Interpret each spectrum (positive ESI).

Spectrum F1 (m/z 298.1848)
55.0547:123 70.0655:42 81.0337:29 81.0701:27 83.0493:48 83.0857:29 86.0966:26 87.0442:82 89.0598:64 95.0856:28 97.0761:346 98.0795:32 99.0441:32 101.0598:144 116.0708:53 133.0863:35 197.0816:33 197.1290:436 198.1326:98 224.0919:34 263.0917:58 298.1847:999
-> Small ions: 133.0863 C6H13O3+, 116.0708 C5H10NO2+, 101.0598 C5H9O2+, 99.0441 C5H7O2+, 97.0761 C5H9N2+, 95.0856 C7H11+, 89.0598 C4H9O2+, 87.0442 C4H7O2+, 86.0966 C5H12N+, 83.0857 C6H11+, 83.0493 C5H7O+, 81.0701 C6H9+, 81.0337 C5H5O+, 70.0655 C4H8N+, 55.0547 C4H7+. tR 2.1 min.

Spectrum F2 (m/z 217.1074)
69.0702:345[C5H9+ loss of C5H8O5] 93.0699:130[C7H9+ loss of C3H8O5] 95.0492:199[C6H7O+ loss of C4H10O4] 97.0649:270[C6H9O+ loss of C4H8O4] 99.0442:379[C5H7O2+ loss of C5H10O3] 123.0807:155[C8H11O+ loss of C2H6O4] 125.0600:309[C7H9O2+ loss of C3H8O3] 135.0808:175[C9H11O+ loss of CH6O4] 137.0966:132[C9H13O+ loss of CH4O4] 139.0758:160[C8H11O2+ loss of C2H6O3] 143.0706:699[C7H11O3+ loss of C3H6O2] 144.0811:285 153.0912:182[C9H13O2+ loss of CH2O2 + H2O] 155.1068:175[C9H15O2+ loss of CH2O3] 163.0754:152[C10H11O2+ loss of 3 H2O] 165.0912:312 181.0862:979[C10H13O3+ loss of 2 H2O] 182.0898:211 183.1020:999 198.1493:139 199.0970:287[C10H15O4+ loss of H2O] 217.1071:252[C10H17O5+ precursor]
-> Composition C10H17O5+; not identified further. tR 2.1 min.

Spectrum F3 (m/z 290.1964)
86.0965:187[C5H12N+] 99.0441:168[C5H7O2+ loss of C9H21NO3] 101.0598:827[C5H9O2+ loss of C9H19NO3] 116.0708:154[C5H10NO2+ loss of C9H18O3] 118.0865:236[C5H12NO2+ loss of C9H16O3] 123.0443:527[C7H7O2+ loss of C7H21NO3] 129.1025:282 130.1060:173 139.0394:999[C7H7O3+ loss of C7H21NO2] 147.0444:171[C9H7O2+ loss of C5H21NO3] 156.0479:252 165.0548:220 174.0583:420 192.0660:234 209.1174:304[C12H17O3+ loss of C2H11NO2] 237.1133:328 239.1278:306 255.1238:298 257.1386:205 273.1251:156 274.1072:287 290.1973:209[C14H28NO5+ precursor]
-> Tentative composition C14H28NO5+. This scan alone may not settle the call. tR 2.1 min.

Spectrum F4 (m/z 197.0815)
55.0184:30 73.0287:295[C3H5O2+ loss of C7H8O2] 95.0492:51[C6H7O+ loss of C4H6O3] 99.0441:23 110.0364:20 125.0600:324[C7H9O2+ loss of C3H4O2] 126.0634:26 135.0808:28 137.0965:28 149.0599:21 151.0392:999[C8H7O3+ loss of C2H6O] 151.0755:45[C9H11O2+ loss of CH2O2] 152.0425:91 163.0754:24 179.0706:344[C10H11O3+ loss of H2O] 180.0739:41 181.0862:45 197.0815:123[C10H13O4+ precursor]
-> [M+H]+ of C10H12O4; best candidate, uncertain: beta-Hydroxypropiovanillone, COc1cc(C(=O)CCO)ccc1O. Class: Organooxygen compounds. tR 2.2 min.
Ranked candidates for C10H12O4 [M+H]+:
  beta-Hydroxypropiovanillone, COc1cc(C(=O)CCO)ccc1O (56%)
  3-hydroxy-1-(3-hydroxy-4-methoxyphenyl)propan-1-one, COc1ccc(C(=O)CCO)cc1O (3%)
  not listed (41%)

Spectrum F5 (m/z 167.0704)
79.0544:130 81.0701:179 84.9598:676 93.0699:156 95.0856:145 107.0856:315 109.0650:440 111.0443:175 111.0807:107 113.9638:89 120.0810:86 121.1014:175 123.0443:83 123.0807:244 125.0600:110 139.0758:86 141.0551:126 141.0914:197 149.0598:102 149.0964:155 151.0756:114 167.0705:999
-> Precursor loses C2H2O to 125.0600, CO2 to 123.0807, C2H2O3 to 93.0699, C3H2O3 to 81.0701. Small ions: 141.0551 C7H9O3+, 139.0758 C8H11O2+, 125.0600 C7H9O2+, 123.0807 C8H11O+, 123.0443 C7H7O2+, 111.0807 C7H11O+, 111.0443 C6H7O2+, 109.0650 C7H9O+, 107.0856 C8H11+, 95.0856 C7H11+, 93.0699 C7H9+, 81.0701 C6H9+, 79.0544 C6H7+. tR 2.2 min.

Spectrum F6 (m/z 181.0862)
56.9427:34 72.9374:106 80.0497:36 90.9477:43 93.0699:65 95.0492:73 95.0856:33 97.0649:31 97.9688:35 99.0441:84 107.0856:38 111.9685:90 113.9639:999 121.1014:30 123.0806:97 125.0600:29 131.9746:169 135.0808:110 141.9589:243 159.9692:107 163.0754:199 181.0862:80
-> Tentative composition C10H13O3+. Much of the strong signal is not assigned to this ion. tR 2.2 min.

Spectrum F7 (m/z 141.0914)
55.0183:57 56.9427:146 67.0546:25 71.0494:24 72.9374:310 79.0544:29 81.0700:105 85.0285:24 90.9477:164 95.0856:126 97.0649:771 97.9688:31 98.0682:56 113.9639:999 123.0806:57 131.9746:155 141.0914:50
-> Composition C8H13O2+; not identified further. Much of the strong signal is not assigned to this ion. tR 2.2 min.

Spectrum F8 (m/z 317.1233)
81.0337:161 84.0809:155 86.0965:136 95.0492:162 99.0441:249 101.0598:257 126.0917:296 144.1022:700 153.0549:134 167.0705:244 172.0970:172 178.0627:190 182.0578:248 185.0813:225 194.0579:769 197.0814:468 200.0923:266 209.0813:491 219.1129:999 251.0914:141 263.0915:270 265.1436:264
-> Precursor loses 3 H2O to 263.0915, C5H8O4 to 185.0813. Small ions: 172.0970 C8H14NO3+, 153.0549 C8H9O3+, 144.1022 C7H14NO2+, 126.0917 C7H12NO+, 101.0598 C5H9O2+, 99.0441 C5H7O2+, 95.0492 C6H7O+, 86.0965 C5H12N+, 84.0809 C5H10N+, 81.0337 C5H5O+. Possible markers: 84.0809 (lysine or pipecolate immonium). tR 2.2 min.

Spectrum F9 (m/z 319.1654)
55.0547:32[C4H7+] 83.0493:19[C5H7O+] 86.0965:25[C5H12N+] 93.0698:11[C7H9+] 95.0492:18[C6H7O+] 99.0441:29[C5H7O2+] 101.0598:60[C5H9O2+] 109.0650:14[C7H9O+] 111.0806:19[C7H11O+] 119.0606:40[C7H7N2+] 143.1182:32[C7H15N2O+ loss of C10H8O3] 150.0587:15 183.1021:12[C10H15O3+ loss of C7H8N2O] 203.0821:14[C11H11N2O2+ loss of C6H12O2] 203.0932:20 219.1130:214[C12H15N2O2+ loss of C5H8O2] 220.1164:31 221.1034:12 247.1328:10[C15H19O3+ loss of C2H4N2O] 265.1436:31[C15H21O4+ loss of C2H2N2] 267.1598:12 319.1654:999[C17H23N2O4+ precursor]
-> Ion C17H23N2O4+, likely [M+H]+ of C17H22N2O4; structure open. This scan alone may not settle the call. tR 2.2 min.

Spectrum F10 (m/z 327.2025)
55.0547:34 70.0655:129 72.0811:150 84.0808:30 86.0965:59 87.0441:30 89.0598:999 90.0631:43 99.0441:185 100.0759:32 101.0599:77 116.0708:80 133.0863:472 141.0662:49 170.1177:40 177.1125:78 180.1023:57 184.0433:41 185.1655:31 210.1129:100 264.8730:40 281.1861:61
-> Small ions: 133.0863 C6H13O3+, 116.0708 C5H10NO2+, 101.0599 C5H9O2+, 99.0441 C5H7O2+, 89.0598 C4H9O2+, 86.0965 C5H12N+, 72.0811 C4H10N+, 70.0655 C4H8N+. Possible markers: 133.0863 (polyethylene glycol unit), 89.0598 (polyethylene glycol unit). Formula candidates: C15H27N4O4+ (score 0.43, explains 90%). tR 2.2 min.

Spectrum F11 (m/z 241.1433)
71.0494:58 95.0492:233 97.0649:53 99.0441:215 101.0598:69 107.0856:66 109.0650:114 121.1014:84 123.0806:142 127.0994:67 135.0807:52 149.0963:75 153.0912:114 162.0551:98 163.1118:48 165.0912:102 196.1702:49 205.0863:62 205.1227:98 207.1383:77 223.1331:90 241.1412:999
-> Precursor loses H2O to 223.1331, 2 H2O to 205.1227. Formula candidates: C13H21O4+ (score 0.89, explains 83%). If right, neutral C13H20O4, [M+H]+. Under C13H21O4+: fragments: 223.1331 C13H19O3+, 205.1227 C13H17O2+, 165.0912 C10H13O2+, 163.1118 C11H15O+, 153.0912 C9H13O2+, 149.0963 C10H13O+, 135.0807 C9H11O+, 123.0806 C8H11O+, 121.1014 C9H13+, 109.0650 C7H9O+, 107.0856 C8H11+, 101.0598 C5H9O2+, 99.0441 C5H7O2+, 97.0649 C6H9O+, 95.0492 C6H7O+, 71.0494 C4H7O+. tR 2.2 min.

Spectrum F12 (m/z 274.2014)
88.0758:165 95.0492:575[C6H7O+ loss of C8H21NO3] 95.0856:119[C7H11+ loss of C7H17NO4] 99.0441:371[C5H7O2+ loss of C9H21NO2] 101.0599:173[C5H9O2+ loss of C9H19NO2] 109.0650:200[C7H9O+ loss of C7H19NO3] 111.0807:170[C7H11O+ loss of C7H17NO3] 123.0807:143[C8H11O+ loss of C6H17NO3] 141.0914:123[C8H13O2+ loss of C6H15NO2] 151.1120:134 153.0912:999 155.0705:319 165.0912:148 179.0707:149 211.1333:594[C12H19O3+ loss of C2H9NO] 216.1596:268[C11H22NO3+ loss of C3H6O] 221.1171:120 223.1329:152 239.0914:143 241.1072:213 241.1436:200 274.2012:154[C14H28NO4+ precursor]
-> Tentative composition C14H28NO4+. tR 2.2 min.

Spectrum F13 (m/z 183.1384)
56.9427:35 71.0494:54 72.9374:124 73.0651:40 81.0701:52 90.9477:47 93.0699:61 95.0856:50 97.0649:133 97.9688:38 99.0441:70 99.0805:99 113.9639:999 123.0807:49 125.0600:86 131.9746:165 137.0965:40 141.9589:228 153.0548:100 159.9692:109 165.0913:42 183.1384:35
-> Composition C11H19O2+; not identified further. This scan alone may not settle the call. Much of the strong signal is not assigned to this ion. tR 2.3 min.

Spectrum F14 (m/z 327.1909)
55.0547:36[C4H7+] 70.0654:99[C4H8N+] 72.0811:44[C4H10N+] 84.0808:38[C5H10N+] 86.0965:54[C5H12N+] 89.0598:277[C4H9O2+] 99.0440:52[C5H7O2+] 100.0758:62[C5H10NO+] 101.0599:128[C5H9O2+] 109.0651:44[C7H9O+] 110.0603:73[C6H8NO+] 116.0709:58[C5H10NO2+] 133.0863:156[C6H13O3+ loss of C10H14N2O2] 141.0662:75[C6H9N2O2+ loss of C10H18O3] 164.1072:91[C10H14NO+ loss of C6H13NO4] 182.1180:67[C10H16NO2+ loss of C6H11NO3] 192.1024:192[C11H14NO2+ loss of C5H13NO3] 210.1129:530[C11H16NO3+ loss of C5H11NO2] 211.1165:65 264.8729:47 309.1815:126[C16H25N2O4+ loss of H2O] 327.1918:999[C16H27N2O5+ precursor]
-> Ion C16H27N2O5+, likely [M+H]+ of C16H26N2O5; structure open. tR 2.3 min.

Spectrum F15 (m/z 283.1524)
89.0598:111[C4H9O2+ loss of C9H15NaO3] 93.0700:83[C7H9+ loss of C6H15NaO5] 95.0492:118[C6H7O+ loss of C7H17NaO4] 95.0856:86[C7H11+ loss of C6H13NaO5] 99.0441:256[C5H7O2+ loss of C8H17NaO3] 101.0598:139[C5H9O2+ loss of C8H15NaO3] 107.0857:94[C8H11+ loss of C5H13NaO5] 109.0650:100[C7H9O+ loss of C6H15NaO4] 118.0865:86 121.1015:75[C9H13+ loss of C4H11NaO5] 123.0806:72[C8H11O+ loss of C5H13NaO4] 125.0601:70[C7H9O2+ loss of C6H15NaO3] 144.0812:66 146.0604:277 167.0705:87 188.0710:389 189.0916:73 205.1226:68[C13H17O2+ loss of H7NaO3] 209.1176:74[C12H17O3+ loss of CH7NaO2] 247.1332:102 265.1424:227[C13H22NaO4+ loss of H2O] 283.1519:999[C13H24NaO5+ precursor]
-> Ion C13H24NaO5+, likely [M+Na]+ of C13H24O5; structure open. This scan alone may not settle the call. tR 2.3 min.

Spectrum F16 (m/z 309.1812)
55.0547:72[C4H7+] 59.0496:14[C3H7O+] 83.0493:25[C5H7O+] 101.0598:98[C5H9O2+] 109.0762:21[C6H9N2+] 116.0707:6 147.0920:26[C9H11N2+ loss of C7H14O4] 191.1182:11 193.0978:45[C10H13N2O2+ loss of C6H12O2] 194.1182:36[C11H16NO2+ loss of C5H9NO2] 209.1288:272[C11H17N2O2+ loss of C5H8O2] 210.1324:28 211.1081:39[C10H15N2O3+ loss of C6H10O] 293.1497:46[C15H21N2O4+ loss of CH4] 309.1811:999[C16H25N2O4+ precursor]
-> Tentative composition C16H25N2O4+. This scan alone may not settle the call. tR 2.3 min.

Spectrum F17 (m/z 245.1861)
81.0701:85[C6H9+ loss of C6H16N2O3] 86.0602:55[C4H8NO+ loss of C8H17NO2] 86.0965:999[C5H12N+ loss of C7H13NO3] 87.0999:63 93.0699:50[C7H9+ loss of C5H16N2O3] 95.0492:282[C6H7O+ loss of C6H18N2O2] 95.0856:55[C7H11+ loss of C5H14N2O3] 99.0441:448[C5H7O2+ loss of C7H18N2O] 101.0598:67[C5H9O2+ loss of C7H16N2O] 109.0650:163[C7H9O+ loss of C5H16N2O2] 132.1022:46[C6H14NO2+ loss of C6H11NO] 133.1015:67[C10H13+ loss of C2H12N2O3] 135.0808:116[C9H11O+ loss of C3H14N2O2] 143.1070:53[C8H15O2+ loss of C4H10N2O] 151.1119:166[C10H15O+ loss of C2H10N2O2] 153.0912:281[C9H13O2+ loss of C3H12N2O] 167.1068:84[C10H15O2+ loss of C2H10N2O] 169.1225:203[C10H17O2+ loss of C2H8N2O] 175.1119:50 193.1229:85 209.1176:101 211.1332:334
-> Tentatively Leucylleucine, CC(C)CC(N)C(=O)NC(CC(C)C)C(=O)O or a related isomer (C12H24N2O3, [M+H]+). Class: Carboxylic acids and derivatives. tR 2.3 min.
Ranked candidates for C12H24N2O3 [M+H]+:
  H-Leu-Ile-OH, CCC(C)C(NC(=O)C(N)CC(C)C)C(=O)O (6%)
  Leucylleucine, CC(C)CC(N)C(=O)NC(CC(C)C)C(=O)O (5%)
  not listed (89%)

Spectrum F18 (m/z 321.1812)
55.0548:44[C4H7+] 70.0654:26[C4H8N+] 83.0493:30[C5H7O+] 86.0965:25[C5H12N+] 93.0699:22[C7H9+] 95.0856:19[C7H11+] 99.0441:32[C5H7O2+] 101.0598:70[C5H9O2+] 109.0650:20[C7H9O+] 111.0807:23[C7H11O+] 116.0707:31[C5H10NO2+] 123.0806:28[C8H11O+ loss of C9H14N2O3] 149.0965:19[C10H13O+ loss of C7H12N2O3] 167.1067:20[C10H15O2+ loss of C7H10N2O2] 209.1177:50[C12H17O3+ loss of C5H8N2O] 221.0924:18[C11H13N2O3+ loss of C6H12O] 221.1285:194[C12H17N2O2+ loss of C5H8O2] 222.1320:24 249.1485:44[C15H21O3+ loss of C2H4N2O] 250.1517:18 267.1591:42[C15H23O4+ loss of C2H2N2] 321.1811:999[C17H25N2O4+ precursor]
-> Tentative composition C17H25N2O4+. This spectrum alone may not be enough to confirm it. tR 2.3 min.

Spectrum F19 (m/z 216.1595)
70.0655:47[C4H8N+ loss of C7H14O3] 81.0701:87[C6H9+ loss of C5H13NO3] 93.0700:71[C7H9+ loss of C4H13NO3] 97.0649:48[C6H9O+ loss of C5H13NO2] 99.0442:81[C5H7O2+ loss of C6H15NO] 102.0551:999[C4H8NO2+ loss of C7H14O] 103.0585:49 107.0857:51[C8H11+ loss of C3H11NO3] 111.0807:196[C7H11O+ loss of C4H11NO2] 127.0757:51[C7H11O2+ loss of C4H11NO] 127.1121:65[C8H15O+ loss of C3H7NO2] 135.0808:89[C9H11O+ loss of C2H11NO2] 139.0758:161[C8H11O2+ loss of C3H11NO] 153.0913:52[C9H13O2+ loss of C2H9NO] 155.1068:72[C9H15O2+ loss of C2H7NO] 163.0754:61 165.0912:49 181.0863:233 183.1020:217 198.1495:133[C11H20NO2+ loss of H2O] 199.0971:80 216.1597:119[C11H22NO3+ precursor]
-> Ion C11H22NO3+, likely [M+H]+ of C11H21NO3; structure open. tR 2.3 min.

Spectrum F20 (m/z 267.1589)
93.0700:171[C7H9+ loss of C8H14O4] 95.0492:206[C6H7O+ loss of C9H16O3] 95.0856:178[C7H11+ loss of C8H12O4] 97.0648:171[C6H9O+ loss of C9H14O3] 99.0441:452[C5H7O2+ loss of C10H16O2] 101.0598:288[C5H9O2+ loss of C10H14O2] 109.0650:346[C7H9O+ loss of C8H14O3] 111.0806:201[C7H11O+ loss of C8H12O3] 121.1014:224[C9H13+ loss of C6H10O4] 123.0807:403[C8H11O+ loss of C7H12O3] 125.0600:200[C7H9O2+ loss of C8H14O2] 141.0913:171[C8H13O2+ loss of C7H10O2] 149.0963:348[C10H13O+ loss of C5H10O3] 167.1068:310[C10H15O2+ loss of C5H8O2] 173.0965:286[C12H13O+ loss of C3H10O3] 189.1278:311[C13H17O+ loss of C2H6O3] 191.1071:366[C12H15O2+ loss of C3H8O2] 207.1384:196[C13H19O2+ loss of C2H4O2] 209.1176:999[C12H17O3+ loss of C3H6O] 231.1381:345[C15H19O2+ loss of 2 H2O] 249.1487:623[C15H21O3+ loss of H2O] 267.1580:418[C15H23O4+ precursor]
-> Ion C15H23O4+, likely [M+H]+ of C15H22O4; structure open. tR 2.3 min.

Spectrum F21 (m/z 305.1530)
55.0547:35 80.0496:141[C5H6N+] 83.0493:21 99.0441:20 100.0757:46[C5H10NO+] 101.0598:213[C5H9O2+] 118.0864:38 126.0916:38 127.0505:44[C5H7N2O2+ loss of C8H18O2S] 144.1022:123[C7H14NO2+ loss of C6H11NO2S] 149.0963:39 150.0915:28 170.0637:39 180.1022:999[C10H14NO2+ loss of C3H11NO2S] 181.1055:56 188.0744:213[C8H14NO2S+ loss of C5H11NO2] 207.1383:81[C13H19O2+ loss of H6N2O2S] 225.1487:24 305.1520:85[C13H25N2O4S+ precursor]
-> Ion C13H25N2O4S+, likely [M+H]+ of C13H24N2O4S; structure open. This scan alone may not settle the call. tR 2.3 min.

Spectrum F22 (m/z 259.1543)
95.0492:494[C6H7O+ loss of C7H16O4] 95.0856:264[C7H11+ loss of C6H12O5] 97.0649:546[C6H9O+ loss of C7H14O4] 99.0441:437[C5H7O2+ loss of C8H16O3] 100.0394:469 100.0758:367 101.0598:485[C5H9O2+ loss of C8H14O3] 107.0857:278[C8H11+ loss of C5H12O5] 111.0806:575[C7H11O+ loss of C6H12O4] 125.0964:227[C8H13O+ loss of C5H10O4] 139.0758:313[C8H11O2+ loss of C5H12O3] 146.0451:999 163.1118:257[C11H15O+ loss of C2H8O4] 165.0911:250[C10H13O2+ loss of C3H10O3] 177.1277:269[C12H17O+ loss of CH6O4] 205.1227:493[C13H17O2+ loss of 3 H2O] 207.1019:322[C12H15O3+ loss of CH8O2] 207.1384:224 223.1330:588[C13H19O3+ loss of 2 H2O] 225.1123:361[C12H17O4+ loss of CH6O] 241.1433:242[C13H21O4+ loss of H2O] 243.1229:249[C12H19O5+ loss of CH4]
-> Composition C13H23O5+; not identified further. tR 2.3 min.

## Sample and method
Source: Homo sapiens
MS platform: Q Exactive
Study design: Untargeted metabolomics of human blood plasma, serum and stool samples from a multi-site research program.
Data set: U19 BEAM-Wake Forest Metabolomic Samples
